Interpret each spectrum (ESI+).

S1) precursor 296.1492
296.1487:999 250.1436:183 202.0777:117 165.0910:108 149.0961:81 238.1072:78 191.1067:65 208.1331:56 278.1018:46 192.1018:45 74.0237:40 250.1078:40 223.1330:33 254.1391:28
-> C15H22NO5+; most likely C15H21NO5 as [M+H]+. No structure assigned. Estimated probability 0.86. Observed at 179 s.
Fragment ions: m/z 74.0237 C2H4NO2+ | m/z 149.0961 C10H13O+ (C5H9NO4 lost) | m/z 165.0910 C10H13O2+ (C5H9NO3 lost) | m/z 191.1067 C12H15O2+ (C3H7NO3 lost) | m/z 192.1018 C11H14NO2+ (C4H8O3 lost) | m/z 208.1331 C12H18NO2+ (C3H4O3 lost) | m/z 223.1330 C13H19O3+ (C2H3NO2 lost) | m/z 238.1072 C12H16NO4+ (C3H6O lost) | m/z 250.1078 C13H16NO4+ (C2H6O lost) | m/z 250.1436 C14H20NO3+ (CH2O2 lost) | m/z 254.1391 C13H20NO4+ (C2H2O lost) | m/z 296.1487 precursor

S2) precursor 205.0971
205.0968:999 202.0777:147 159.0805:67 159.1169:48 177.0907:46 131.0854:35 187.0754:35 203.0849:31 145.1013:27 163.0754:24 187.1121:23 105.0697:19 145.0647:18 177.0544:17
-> Tentative composition C11H13N2O2+. Observed at 179 s.

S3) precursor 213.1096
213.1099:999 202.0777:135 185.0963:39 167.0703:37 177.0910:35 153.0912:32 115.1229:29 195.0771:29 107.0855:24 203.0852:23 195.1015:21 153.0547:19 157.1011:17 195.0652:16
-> Low-mass fragments fit 167.0703 C9H11O3+, 153.0547 C8H9O3+. Observed at 179 s.

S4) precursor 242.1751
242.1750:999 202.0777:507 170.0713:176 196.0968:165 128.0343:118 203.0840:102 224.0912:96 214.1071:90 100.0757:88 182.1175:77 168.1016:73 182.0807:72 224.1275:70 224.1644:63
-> Precursor loses H2O to 224.1644. Low-mass fragments fit 128.0343 C5H6NO3+, 100.0757 C5H10NO+. Observed at 180 s.

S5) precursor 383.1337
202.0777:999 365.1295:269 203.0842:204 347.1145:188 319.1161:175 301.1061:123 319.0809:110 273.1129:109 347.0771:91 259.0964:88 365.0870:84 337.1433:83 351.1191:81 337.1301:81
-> Tentative composition C18H23O9+. Another ion of the same compound would help confirm this. Estimated probability 0.80. Observed at 181 s.
Fragment ions: m/z 259.0964 C15H15O4+ (C3H8O5 lost) | m/z 273.1129 C16H17O4+ (C2H6O5 lost) | m/z 301.1061 C17H17O5+ (CH6O4 lost) | m/z 319.0809 C16H15O7+ (C2H8O2 lost)

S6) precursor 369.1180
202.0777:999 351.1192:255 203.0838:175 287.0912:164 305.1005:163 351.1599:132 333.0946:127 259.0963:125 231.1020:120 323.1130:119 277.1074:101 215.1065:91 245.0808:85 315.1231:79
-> C17H21O9+; most likely C17H20O9 as [M+H]+. No structure assigned. A better scan would help confirm this. Estimated probability 0.77. Observed at 181 s.
Fragment ions: m/z 215.1065 C14H15O2+ (C3H6O7 lost) | m/z 231.1020 C14H15O3+ (C3H6O6 lost) | m/z 245.0808 C14H13O4+ (C3H8O5 lost) | m/z 259.0963 C15H15O4+ (C2H6O5 lost) | m/z 277.1074 C15H17O5+ (C2H4O4 lost) | m/z 287.0912 C16H15O5+ (CH6O4 lost) | m/z 323.1130 C16H19O7+ (CH2O2 lost)

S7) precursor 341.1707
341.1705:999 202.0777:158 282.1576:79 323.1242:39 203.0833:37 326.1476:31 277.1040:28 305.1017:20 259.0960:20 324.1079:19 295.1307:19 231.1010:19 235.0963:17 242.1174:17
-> Probably not a sample metabolite as such: calcium adduct ion, CaC10H29N4O6+. Estimated probability 0.50. Observed at 183 s.

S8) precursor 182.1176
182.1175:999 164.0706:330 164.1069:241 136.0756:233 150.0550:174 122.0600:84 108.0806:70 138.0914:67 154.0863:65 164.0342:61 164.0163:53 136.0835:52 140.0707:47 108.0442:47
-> C10H16NO2+; most likely C10H15NO2 as [M+H]+. No structure assigned. Estimated probability 0.72. Observed at 184 s.
Fragment ions: m/z 108.0442 C6H6NO+ (C4H10O lost) | m/z 108.0806 C7H10N+ (C3H6O2 lost) | m/z 122.0600 C7H8NO+ (C3H8O lost) | m/z 136.0756 C8H10NO+ (C2H6O lost) | m/z 138.0914 C8H12NO+ (C2H4O lost) | m/z 140.0707 C7H10NO2+ (C3H6 lost) | m/z 154.0863 C8H12NO2+ (C2H4 lost) | m/z 164.1069 C10H14NO+ (H2O lost) | m/z 182.1175 precursor

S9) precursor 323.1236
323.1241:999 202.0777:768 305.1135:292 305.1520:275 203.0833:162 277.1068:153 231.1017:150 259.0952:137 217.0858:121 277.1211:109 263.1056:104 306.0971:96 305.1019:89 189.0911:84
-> Tentative composition C15H19N2O6+. Observed at 184 s.

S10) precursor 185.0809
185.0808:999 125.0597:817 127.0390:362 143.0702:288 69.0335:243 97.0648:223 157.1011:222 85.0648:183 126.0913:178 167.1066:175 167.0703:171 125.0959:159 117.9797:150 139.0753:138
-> C9H13O4+; most likely C9H12O4 as [M+H]+. No structure assigned. Estimated probability 0.76. Observed at 184 s.
Fragment ions: m/z 69.0335 C4H5O+ (C5H8O3 lost) | m/z 85.0648 C5H9O+ (C4H4O3 lost) | m/z 97.0648 C6H9O+ (C3H4O3 lost) | m/z 125.0597 C7H9O2+ (C2H4O2 lost) | m/z 127.0390 C6H7O3+ (C3H6O lost) | m/z 139.0753 C8H11O2+ (CH2O2 lost) | m/z 143.0702 C7H11O3+ (C2H2O lost) | m/z 167.0703 C9H11O3+ (H2O lost) | m/z 185.0808 precursor

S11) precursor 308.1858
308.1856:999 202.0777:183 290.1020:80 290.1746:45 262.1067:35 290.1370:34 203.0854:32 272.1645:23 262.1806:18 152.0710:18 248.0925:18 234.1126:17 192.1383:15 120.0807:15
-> Tentative composition C17H26NO4+. Observed at 187 s.

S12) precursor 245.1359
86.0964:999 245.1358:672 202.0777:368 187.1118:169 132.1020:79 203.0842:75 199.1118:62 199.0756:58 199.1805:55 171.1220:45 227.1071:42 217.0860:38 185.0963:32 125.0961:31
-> Low-mass fragments fit 86.0964 C5H12N+. Observed at 190 s.

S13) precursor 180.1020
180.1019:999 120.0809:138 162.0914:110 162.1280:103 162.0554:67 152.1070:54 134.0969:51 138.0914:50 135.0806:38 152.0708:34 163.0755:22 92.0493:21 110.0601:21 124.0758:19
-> C10H14NO2+; most likely C10H13NO2 as [M+H]+. No structure assigned. Estimated probability 0.74. Observed at 192 s.
Fragment ions: m/z 92.0493 C6H6N+ (C4H8O2 lost) | m/z 110.0601 C6H8NO+ (C4H6O lost) | m/z 120.0809 C8H10N+ (C2H4O2 lost) | m/z 124.0758 C7H10NO+ (C3H4O lost) | m/z 134.0969 C9H12N+ (CH2O2 lost) | m/z 135.0806 C9H11O+ (CH3NO lost) | m/z 138.0914 C8H12NO+ (C2H2O lost) | m/z 152.0708 C8H10NO2+ (C2H4 lost) | m/z 152.1070 C9H14NO+ (CO lost) | m/z 162.0914 C10H12NO+ (H2O lost) | m/z 163.0755 C10H11O2+ (NH3 lost) | m/z 180.1019 precursor

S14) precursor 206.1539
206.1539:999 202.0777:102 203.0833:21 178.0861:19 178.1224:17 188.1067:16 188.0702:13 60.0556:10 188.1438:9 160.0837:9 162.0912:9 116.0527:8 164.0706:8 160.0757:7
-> Tentative composition C13H20NO+. Observed at 194 s.

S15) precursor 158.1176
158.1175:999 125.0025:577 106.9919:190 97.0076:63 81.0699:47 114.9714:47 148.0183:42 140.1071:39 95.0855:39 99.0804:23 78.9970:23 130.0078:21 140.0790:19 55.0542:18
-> Tentative composition C8H16NO2+. This spectrum alone may not be enough to confirm it. Observed at 194 s.

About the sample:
Listed for the study as a whole: Synechococcus, environmental samples
Acquired on: Orbitrap Exploris 480
Sample metadata: material: DOM extract with high algal extract (45 ug); method: Pos mode, MS2, Orbitrap Exploris 480, C18
Project: DOM Interlab Ring Trial LCMS - Lab 26
Repository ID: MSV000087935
